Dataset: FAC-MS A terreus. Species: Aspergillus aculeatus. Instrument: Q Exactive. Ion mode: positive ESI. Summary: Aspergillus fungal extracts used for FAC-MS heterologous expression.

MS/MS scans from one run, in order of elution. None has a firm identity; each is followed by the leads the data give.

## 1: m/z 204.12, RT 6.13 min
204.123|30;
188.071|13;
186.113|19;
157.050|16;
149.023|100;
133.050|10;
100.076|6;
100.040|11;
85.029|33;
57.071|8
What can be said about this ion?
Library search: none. No formula scored well.

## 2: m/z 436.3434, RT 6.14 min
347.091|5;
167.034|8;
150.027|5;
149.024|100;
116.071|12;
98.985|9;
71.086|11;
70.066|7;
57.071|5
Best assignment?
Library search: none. No formula scored well. Low-mass fragments fit 116.071 C5H10NO2+, 71.086 C5H11+, 70.066 C4H8N+.

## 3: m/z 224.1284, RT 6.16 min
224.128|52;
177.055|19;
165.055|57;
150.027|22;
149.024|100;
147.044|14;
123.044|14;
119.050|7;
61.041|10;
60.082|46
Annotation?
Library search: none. No formula scored well. Low-mass fragments fit 123.044 C7H7O2+, 60.082 C3H10N+.

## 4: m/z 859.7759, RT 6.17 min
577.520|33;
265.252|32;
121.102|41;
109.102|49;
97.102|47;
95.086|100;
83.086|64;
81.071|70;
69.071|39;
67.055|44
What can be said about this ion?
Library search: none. No formula scored well. Low-mass fragments fit 121.102 C9H13+, 109.102 C8H13+, 97.102 C7H13+, 95.086 C7H11+, 83.086 C6H11+, 81.071 C6H9+, 69.071 C5H9+, 67.055 C5H7+.

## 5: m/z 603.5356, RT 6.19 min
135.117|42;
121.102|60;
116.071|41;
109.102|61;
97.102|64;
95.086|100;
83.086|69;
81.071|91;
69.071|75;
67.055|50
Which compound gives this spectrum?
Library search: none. No formula scored well. Low-mass fragments fit 121.102 C9H13+, 116.071 C5H10NO2+, 109.102 C8H13+, 97.102 C7H13+, 95.086 C7H11+, 83.086 C6H11+, 81.071 C6H9+, 69.071 C5H9+, 67.055 C5H7+.

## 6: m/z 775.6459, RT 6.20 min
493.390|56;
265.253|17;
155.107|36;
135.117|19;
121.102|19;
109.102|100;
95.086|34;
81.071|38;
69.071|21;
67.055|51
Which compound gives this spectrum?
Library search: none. No formula scored well. Low-mass fragments fit 121.102 C9H13+, 109.102 C8H13+, 95.086 C7H11+, 81.071 C6H9+, 69.071 C5H9+, 67.055 C5H7+.

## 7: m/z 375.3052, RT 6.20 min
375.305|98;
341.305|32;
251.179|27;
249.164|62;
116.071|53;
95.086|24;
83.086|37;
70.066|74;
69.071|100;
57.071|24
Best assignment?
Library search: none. No formula scored well. Low-mass fragments fit 116.071 C5H10NO2+, 95.086 C7H11+, 83.086 C6H11+, 70.066 C4H8N+, 69.071 C5H9+, 57.071 C4H9+.

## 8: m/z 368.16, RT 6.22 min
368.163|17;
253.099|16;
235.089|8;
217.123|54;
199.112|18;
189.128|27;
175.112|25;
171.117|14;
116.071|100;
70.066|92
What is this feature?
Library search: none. No formula scored well. Low-mass fragments fit 171.117 C13H15+, 116.071 C5H10NO2+, 70.066 C4H8N+.
